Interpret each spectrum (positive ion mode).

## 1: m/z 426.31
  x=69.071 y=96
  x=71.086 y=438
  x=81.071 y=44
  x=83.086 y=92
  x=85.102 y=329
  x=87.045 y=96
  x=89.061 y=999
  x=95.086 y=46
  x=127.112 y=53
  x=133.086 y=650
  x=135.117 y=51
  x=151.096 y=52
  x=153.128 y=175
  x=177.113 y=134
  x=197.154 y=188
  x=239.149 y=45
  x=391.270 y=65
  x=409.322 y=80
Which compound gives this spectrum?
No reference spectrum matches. No confident formula. By mass alone: 135.117 C10H15+, 89.061 C4H9O2+, 87.045 C4H7O2+, 85.102 C6H13+, 83.086 C6H11+, 71.086 C5H11+, 69.071 C5H9+. Commonly read as 89.061 (polyethylene glycol unit), though other structures fit. tR 1.4 min.

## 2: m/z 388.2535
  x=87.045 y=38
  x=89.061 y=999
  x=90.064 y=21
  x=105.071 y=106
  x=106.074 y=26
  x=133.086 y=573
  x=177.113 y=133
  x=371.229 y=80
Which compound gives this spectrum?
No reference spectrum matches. No confident formula. By mass alone: 105.071 C8H9+, 89.061 C4H9O2+. Commonly read as 89.061 (polyethylene glycol unit), though other structures fit. tR 1.5 min.

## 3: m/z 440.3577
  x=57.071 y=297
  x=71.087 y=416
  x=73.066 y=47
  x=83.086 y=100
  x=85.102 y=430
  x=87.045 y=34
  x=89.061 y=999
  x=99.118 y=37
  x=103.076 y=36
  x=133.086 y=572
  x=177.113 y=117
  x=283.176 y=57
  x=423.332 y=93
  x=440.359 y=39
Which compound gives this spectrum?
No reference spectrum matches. No confident formula. By mass alone: 89.061 C4H9O2+, 85.102 C6H13+, 83.086 C6H11+, 71.087 C5H11+, 57.071 C4H9+. Commonly read as 89.061 (polyethylene glycol unit), though other structures fit. tR 1.5 min.

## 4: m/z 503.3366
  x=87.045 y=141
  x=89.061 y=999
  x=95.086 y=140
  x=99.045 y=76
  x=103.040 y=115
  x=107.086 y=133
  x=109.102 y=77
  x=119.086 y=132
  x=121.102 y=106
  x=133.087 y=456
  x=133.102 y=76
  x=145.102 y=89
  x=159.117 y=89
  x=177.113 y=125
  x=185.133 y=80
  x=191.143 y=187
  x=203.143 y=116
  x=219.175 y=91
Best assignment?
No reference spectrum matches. No confident formula. By mass alone: 159.117 C12H15+, 145.102 C11H13+, 133.102 C10H13+, 121.102 C9H13+, 119.086 C9H11+, 109.102 C8H13+, 107.086 C8H11+, 103.040 C4H7O3+, 99.045 C5H7O2+, 95.086 C7H11+, 89.061 C4H9O2+, 87.045 C4H7O2+. Commonly read as 89.061 (polyethylene glycol unit), though other structures fit. tR 1.5 min.

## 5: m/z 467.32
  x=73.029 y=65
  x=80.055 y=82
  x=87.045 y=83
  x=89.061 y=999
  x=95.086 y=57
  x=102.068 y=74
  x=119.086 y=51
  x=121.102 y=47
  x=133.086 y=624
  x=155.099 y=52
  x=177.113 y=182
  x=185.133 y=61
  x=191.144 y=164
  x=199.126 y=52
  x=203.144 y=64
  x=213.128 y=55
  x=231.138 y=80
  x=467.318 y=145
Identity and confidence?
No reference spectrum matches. No confident formula. By mass alone: 119.086 C9H11+, 95.086 C7H11+, 89.061 C4H9O2+, 87.045 C4H7O2+, 73.029 C3H5O2+. Commonly read as 89.061 (polyethylene glycol unit), though other structures fit. tR 1.6 min.

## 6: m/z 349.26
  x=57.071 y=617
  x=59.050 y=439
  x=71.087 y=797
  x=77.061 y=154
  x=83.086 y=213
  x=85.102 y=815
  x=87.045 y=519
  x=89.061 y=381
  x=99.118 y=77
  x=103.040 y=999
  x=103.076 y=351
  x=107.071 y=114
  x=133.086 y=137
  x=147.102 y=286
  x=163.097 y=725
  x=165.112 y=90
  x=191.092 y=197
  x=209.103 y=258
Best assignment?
Probably not a sample metabolite as such: magnesium adduct ion, MgC18H35N3O2+. Confidence 0.54. tR 1.9 min.

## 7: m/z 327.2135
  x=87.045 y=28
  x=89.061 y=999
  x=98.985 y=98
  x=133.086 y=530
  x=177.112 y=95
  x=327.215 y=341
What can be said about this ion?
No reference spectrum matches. No confident formula. By mass alone: 89.061 C4H9O2+. Commonly read as 89.061 (polyethylene glycol unit), though other structures fit. tR 1.9 min.

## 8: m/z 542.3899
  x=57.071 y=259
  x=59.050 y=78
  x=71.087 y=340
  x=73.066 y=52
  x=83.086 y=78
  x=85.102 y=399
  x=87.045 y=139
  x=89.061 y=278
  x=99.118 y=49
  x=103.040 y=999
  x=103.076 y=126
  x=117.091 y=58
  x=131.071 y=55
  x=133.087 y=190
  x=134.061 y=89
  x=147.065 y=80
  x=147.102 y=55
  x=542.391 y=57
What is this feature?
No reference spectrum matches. No confident formula. By mass alone: 103.040 C4H7O3+, 89.061 C4H9O2+, 87.045 C4H7O2+, 85.102 C6H13+, 83.086 C6H11+, 73.066 C4H9O+, 71.087 C5H11+, 59.050 C3H7O+, 57.071 C4H9+. Commonly read as 89.061 (polyethylene glycol unit), though other structures fit. tR 1.9 min.

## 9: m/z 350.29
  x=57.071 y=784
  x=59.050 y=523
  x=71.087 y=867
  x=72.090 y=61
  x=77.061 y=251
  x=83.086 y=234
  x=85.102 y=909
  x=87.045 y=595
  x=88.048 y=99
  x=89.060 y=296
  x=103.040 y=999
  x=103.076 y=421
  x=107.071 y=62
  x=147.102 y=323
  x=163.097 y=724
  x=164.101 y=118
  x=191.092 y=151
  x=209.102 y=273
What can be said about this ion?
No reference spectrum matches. No confident formula. By mass alone: 107.071 C4H11O3+, 103.040 C4H7O3+, 89.060 C4H9O2+, 87.045 C4H7O2+, 85.102 C6H13+, 83.086 C6H11+, 77.061 C3H9O2+, 71.087 C5H11+, 59.050 C3H7O+, 57.071 C4H9+. Commonly read as 89.060 (polyethylene glycol unit), though other structures fit. tR 2.0 min.

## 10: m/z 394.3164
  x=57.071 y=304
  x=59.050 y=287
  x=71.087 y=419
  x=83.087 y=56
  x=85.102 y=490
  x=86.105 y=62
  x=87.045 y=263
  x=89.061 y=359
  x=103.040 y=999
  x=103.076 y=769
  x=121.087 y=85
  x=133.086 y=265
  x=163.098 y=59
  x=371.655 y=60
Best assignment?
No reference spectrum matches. No confident formula. By mass alone: 121.087 C5H13O3+, 103.040 C4H7O3+, 89.061 C4H9O2+, 87.045 C4H7O2+, 85.102 C6H13+, 83.087 C6H11+, 71.087 C5H11+, 59.050 C3H7O+, 57.071 C4H9+. Commonly read as 89.061 (polyethylene glycol unit), though other structures fit. tR 2.0 min.

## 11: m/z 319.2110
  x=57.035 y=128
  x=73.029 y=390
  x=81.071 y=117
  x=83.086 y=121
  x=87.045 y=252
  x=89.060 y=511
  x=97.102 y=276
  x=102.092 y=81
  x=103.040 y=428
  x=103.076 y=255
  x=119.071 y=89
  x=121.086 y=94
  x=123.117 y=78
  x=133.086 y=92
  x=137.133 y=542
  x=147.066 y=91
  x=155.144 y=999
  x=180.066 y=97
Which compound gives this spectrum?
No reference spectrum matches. No confident formula. By mass alone: 137.133 C10H17+, 123.117 C9H15+, 121.086 C5H13O3+, 119.071 C5H11O3+, 103.040 C4H7O3+, 97.102 C7H13+, 89.060 C4H9O2+, 87.045 C4H7O2+, 83.086 C6H11+, 81.071 C6H9+, 73.029 C3H5O2+, 57.035 C3H5O+. Commonly read as 89.060 (polyethylene glycol unit), though other structures fit. tR 2.0 min.

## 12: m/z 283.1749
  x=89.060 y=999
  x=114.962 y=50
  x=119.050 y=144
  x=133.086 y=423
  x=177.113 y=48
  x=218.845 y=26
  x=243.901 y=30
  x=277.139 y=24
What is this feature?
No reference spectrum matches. No confident formula. By mass alone: 89.060 C4H9O2+. Commonly read as 89.060 (polyethylene glycol unit), though other structures fit. tR 2.1 min.

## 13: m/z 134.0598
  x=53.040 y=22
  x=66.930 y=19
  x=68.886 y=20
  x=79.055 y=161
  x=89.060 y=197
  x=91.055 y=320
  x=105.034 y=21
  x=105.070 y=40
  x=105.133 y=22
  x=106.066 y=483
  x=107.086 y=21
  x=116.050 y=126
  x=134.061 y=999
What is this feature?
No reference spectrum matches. No confident formula. By mass alone: 116.050 C8H6N+, 106.066 C7H8N+, 91.055 C7H7+, 89.060 C4H9O2+, 79.055 C6H7+. Commonly read as 91.055 (benzyl or tropylium), 89.060 (polyethylene glycol unit), though other structures fit. tR 2.2 min.

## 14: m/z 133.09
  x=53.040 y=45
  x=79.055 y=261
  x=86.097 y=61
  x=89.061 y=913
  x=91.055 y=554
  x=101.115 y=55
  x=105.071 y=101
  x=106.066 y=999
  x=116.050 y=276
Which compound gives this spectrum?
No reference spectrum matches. No confident formula. By mass alone: 106.066 C7H8N+, 105.071 C8H9+, 91.055 C7H7+, 79.055 C6H7+. Commonly read as 91.055 (benzyl or tropylium), though other structures fit. tR 2.2 min.

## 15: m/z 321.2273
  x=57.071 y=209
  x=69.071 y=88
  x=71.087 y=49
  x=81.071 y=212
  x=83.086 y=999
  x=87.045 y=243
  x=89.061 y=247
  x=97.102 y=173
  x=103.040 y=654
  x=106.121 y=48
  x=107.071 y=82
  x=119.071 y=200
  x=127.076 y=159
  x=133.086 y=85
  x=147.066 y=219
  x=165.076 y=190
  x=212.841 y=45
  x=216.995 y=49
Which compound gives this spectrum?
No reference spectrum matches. No confident formula. By mass alone: 119.071 C5H11O3+, 107.071 C4H11O3+, 103.040 C4H7O3+, 97.102 C7H13+, 89.061 C4H9O2+, 87.045 C4H7O2+, 83.086 C6H11+, 81.071 C6H9+, 69.071 C5H9+, 57.071 C4H9+. Commonly read as 89.061 (polyethylene glycol unit), though other structures fit. tR 2.2 min.

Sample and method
Species: Bradyrhizobium
Instrument: Q Exactive
Preparation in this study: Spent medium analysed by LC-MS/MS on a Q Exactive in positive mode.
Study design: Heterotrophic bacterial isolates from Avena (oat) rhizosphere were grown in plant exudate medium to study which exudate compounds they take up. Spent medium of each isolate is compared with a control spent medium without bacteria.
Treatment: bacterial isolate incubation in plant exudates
Strain: URHA0013
Material: spent medium
Method: Q Exactive, positive mode, LC-MS/MS
Study: Avena isolates exudates uptake
